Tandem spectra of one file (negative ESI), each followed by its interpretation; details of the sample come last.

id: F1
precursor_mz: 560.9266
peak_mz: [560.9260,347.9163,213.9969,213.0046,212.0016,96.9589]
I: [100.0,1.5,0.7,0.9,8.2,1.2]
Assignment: Reads as inorganic or metal-containing ion. This scan alone may not settle the call. Estimated probability 0.78. Collision energy 10.

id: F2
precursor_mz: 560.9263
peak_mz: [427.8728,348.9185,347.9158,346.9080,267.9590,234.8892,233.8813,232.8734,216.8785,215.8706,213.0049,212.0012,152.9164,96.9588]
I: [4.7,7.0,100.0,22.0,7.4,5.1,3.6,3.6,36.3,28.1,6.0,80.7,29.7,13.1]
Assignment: Reads as inorganic or metal-containing ion. Estimated probability 0.80. Collision energy 30.

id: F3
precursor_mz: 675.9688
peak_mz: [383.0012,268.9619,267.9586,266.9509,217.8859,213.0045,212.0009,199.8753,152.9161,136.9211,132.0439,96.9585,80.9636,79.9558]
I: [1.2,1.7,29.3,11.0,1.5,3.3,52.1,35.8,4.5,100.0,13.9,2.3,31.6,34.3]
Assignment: Reads as inorganic or metal-containing ion. Estimated probability 0.80. Collision energy 50.

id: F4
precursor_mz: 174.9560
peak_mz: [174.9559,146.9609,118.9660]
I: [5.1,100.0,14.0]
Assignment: Reads as calcium adduct ion (CaC3H3O6-). Estimated probability 0.89. Collision energy 20.

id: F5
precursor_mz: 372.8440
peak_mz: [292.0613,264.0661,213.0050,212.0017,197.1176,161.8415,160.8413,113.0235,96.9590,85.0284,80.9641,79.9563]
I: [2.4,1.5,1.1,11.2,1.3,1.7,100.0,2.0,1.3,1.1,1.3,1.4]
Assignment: Reads as inorganic or metal-containing ion. Estimated probability 0.80. Collision energy 30.

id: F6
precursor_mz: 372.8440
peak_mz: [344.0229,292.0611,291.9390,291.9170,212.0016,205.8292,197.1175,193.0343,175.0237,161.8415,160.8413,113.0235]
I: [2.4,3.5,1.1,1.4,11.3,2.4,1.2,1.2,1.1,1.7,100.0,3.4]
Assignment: Reads as inorganic or metal-containing ion. Estimated probability 0.80. Collision energy 20.

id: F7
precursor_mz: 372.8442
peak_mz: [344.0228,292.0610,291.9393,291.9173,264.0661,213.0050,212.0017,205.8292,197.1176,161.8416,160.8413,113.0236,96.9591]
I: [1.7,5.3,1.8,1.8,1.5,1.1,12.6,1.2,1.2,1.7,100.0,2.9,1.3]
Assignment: Reads as inorganic or metal-containing ion. Estimated probability 0.80. Collision energy 25.

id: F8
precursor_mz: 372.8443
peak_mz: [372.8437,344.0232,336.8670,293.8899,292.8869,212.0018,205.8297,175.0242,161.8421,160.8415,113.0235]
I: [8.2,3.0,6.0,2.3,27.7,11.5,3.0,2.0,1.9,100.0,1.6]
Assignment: Reads as inorganic or metal-containing ion. Estimated probability 0.80. Collision energy 10.

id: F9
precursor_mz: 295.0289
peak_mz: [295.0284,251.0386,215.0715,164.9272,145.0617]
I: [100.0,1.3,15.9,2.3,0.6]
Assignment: Losses from the precursor: SO3 to 215.0715. Peaks explained: 251.0386 C12H11O4S-, 215.0715 C13H11O3-. Tentative composition C13H11O6S-. Estimated probability 0.68. Collision energy 15.

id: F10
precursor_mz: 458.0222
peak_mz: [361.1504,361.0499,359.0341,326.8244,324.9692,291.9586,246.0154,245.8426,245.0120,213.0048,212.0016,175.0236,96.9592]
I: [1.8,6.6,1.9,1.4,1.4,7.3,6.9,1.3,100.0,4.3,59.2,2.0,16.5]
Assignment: Tentative formulas, best first: C17H16NO10S2- (91% of fragment height). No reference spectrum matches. Collision energy 10.

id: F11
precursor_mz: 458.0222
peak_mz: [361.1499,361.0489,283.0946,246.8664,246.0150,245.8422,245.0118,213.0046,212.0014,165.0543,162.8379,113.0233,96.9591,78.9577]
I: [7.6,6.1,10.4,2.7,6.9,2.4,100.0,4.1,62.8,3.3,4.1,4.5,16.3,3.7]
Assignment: No confident formula. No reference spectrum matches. Collision energy 25.

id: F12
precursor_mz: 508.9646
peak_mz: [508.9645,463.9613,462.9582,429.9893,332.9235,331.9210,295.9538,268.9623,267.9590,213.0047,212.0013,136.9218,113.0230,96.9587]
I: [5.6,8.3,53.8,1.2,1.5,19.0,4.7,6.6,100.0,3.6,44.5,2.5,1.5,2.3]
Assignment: Reads as inorganic or metal-containing ion. Estimated probability 0.80. Collision energy 20.

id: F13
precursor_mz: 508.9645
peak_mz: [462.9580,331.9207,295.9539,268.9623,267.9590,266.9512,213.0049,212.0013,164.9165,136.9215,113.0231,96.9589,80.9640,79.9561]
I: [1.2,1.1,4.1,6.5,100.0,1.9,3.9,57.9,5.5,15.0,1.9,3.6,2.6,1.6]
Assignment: Reads as inorganic or metal-containing ion. Estimated probability 0.80. Collision energy 30.

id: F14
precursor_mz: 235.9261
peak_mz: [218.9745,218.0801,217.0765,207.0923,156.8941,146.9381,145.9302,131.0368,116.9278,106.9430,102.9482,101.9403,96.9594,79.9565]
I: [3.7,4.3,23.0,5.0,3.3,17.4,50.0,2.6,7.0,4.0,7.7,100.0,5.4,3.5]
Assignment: Reads as inorganic or metal-containing ion. Estimated probability 0.80. Collision energy 25.

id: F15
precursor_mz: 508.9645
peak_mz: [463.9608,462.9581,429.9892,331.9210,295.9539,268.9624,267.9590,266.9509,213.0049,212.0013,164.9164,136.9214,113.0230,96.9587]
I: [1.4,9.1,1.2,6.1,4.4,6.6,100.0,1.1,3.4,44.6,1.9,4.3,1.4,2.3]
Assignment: Reads as inorganic or metal-containing ion. Estimated probability 0.80. Collision energy 25.

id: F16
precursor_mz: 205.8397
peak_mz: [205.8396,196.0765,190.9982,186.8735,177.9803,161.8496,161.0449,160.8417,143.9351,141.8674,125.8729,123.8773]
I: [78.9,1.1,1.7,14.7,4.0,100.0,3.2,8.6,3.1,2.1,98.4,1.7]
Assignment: Reads as inorganic or metal-containing ion. Estimated probability 0.80. Collision energy 10.

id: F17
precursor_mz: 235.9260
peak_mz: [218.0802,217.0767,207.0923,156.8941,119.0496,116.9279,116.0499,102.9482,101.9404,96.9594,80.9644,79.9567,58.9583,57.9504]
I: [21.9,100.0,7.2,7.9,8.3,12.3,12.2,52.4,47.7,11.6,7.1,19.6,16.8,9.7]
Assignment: Reads as inorganic or metal-containing ion. This scan alone may not settle the call. Estimated probability 0.78. Collision energy 50.

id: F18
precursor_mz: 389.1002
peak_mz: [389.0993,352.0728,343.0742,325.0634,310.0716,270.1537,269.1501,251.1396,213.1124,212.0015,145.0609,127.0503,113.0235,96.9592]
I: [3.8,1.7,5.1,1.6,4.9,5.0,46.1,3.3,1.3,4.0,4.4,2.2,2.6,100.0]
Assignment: Tentative formulas, best first: C15H21N2O8S- (94% of fragment height). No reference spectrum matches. Collision energy 25.

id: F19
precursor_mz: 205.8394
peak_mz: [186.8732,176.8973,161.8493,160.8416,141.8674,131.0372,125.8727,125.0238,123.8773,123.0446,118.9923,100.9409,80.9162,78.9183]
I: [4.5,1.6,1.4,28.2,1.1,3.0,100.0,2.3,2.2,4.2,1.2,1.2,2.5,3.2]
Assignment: Reads as inorganic or metal-containing ion. Estimated probability 0.80. Collision energy 30.

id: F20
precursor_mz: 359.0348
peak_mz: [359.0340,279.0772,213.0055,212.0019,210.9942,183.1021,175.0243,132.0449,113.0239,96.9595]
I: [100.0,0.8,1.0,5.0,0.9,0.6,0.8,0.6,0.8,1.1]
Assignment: Losses from the precursor: SO3 to 279.0772. Tentative formulas, best first: C16H11N2O6S- (92% of fragment height). If right, neutral C16H12N2O6S, [M-H]-. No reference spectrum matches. Collision energy 10.

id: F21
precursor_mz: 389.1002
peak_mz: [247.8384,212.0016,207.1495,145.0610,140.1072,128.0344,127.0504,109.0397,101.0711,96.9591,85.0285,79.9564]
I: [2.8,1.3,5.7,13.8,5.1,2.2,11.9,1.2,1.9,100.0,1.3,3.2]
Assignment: Low-mass fragments fit 145.0610 C5H9N2O3-. Tentative formulas, best first: C15H21N2O8S- (95% of fragment height). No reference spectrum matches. Collision energy 50.

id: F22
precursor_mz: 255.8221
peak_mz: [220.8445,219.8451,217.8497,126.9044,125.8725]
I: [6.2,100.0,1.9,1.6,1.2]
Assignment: Reads as inorganic or metal-containing ion. This scan alone may not settle the call. Estimated probability 0.78. Collision energy 30.

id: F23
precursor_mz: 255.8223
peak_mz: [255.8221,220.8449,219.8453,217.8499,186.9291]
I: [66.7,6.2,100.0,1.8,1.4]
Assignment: Reads as inorganic or metal-containing ion. This scan alone may not settle the call. Estimated probability 0.78. Collision energy 10.

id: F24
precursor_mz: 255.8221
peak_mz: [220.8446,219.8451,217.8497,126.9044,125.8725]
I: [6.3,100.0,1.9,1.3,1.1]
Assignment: Reads as inorganic or metal-containing ion. This scan alone may not settle the call. Estimated probability 0.78. Collision energy 25.

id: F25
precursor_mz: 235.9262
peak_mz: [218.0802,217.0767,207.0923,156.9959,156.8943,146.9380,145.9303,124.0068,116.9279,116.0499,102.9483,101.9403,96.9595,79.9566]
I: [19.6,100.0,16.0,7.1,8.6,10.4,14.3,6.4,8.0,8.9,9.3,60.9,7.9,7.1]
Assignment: Reads as inorganic or metal-containing ion. This scan alone may not settle the call. Estimated probability 0.78. Collision energy 30.

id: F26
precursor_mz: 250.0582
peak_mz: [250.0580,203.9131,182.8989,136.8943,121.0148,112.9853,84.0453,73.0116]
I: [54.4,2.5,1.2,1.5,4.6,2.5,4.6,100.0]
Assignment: Peaks explained: 121.0148 C4H9S2-, 84.0453 C4H6NO-, 73.0116 C3H5S-. Tentative composition C9H16NO3S2-. Estimated probability 0.80. Collision energy 10.

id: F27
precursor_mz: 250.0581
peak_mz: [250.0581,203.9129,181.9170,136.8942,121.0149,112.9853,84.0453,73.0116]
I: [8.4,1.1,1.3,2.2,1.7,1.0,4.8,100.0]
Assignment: Assigned ions: 84.0453 C4H6NO-, 73.0116 C3H5S-. Tentative composition C9H16NO3S2-. Estimated probability 0.80. Collision energy 15.

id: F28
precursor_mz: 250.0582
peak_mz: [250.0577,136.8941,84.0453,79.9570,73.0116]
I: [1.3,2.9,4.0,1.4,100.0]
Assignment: Tentative composition C9H16NO3S2-. Estimated probability 0.80. Collision energy 20.

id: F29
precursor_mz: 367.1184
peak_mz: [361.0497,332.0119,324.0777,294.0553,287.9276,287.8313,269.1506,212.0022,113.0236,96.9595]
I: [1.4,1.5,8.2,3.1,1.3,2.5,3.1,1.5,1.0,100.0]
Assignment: Tentative formulas, best first: C13H23N2O8S- (66% of fragment height). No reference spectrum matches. Collision energy 10.

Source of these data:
Study organism: Homo sapiens
Title: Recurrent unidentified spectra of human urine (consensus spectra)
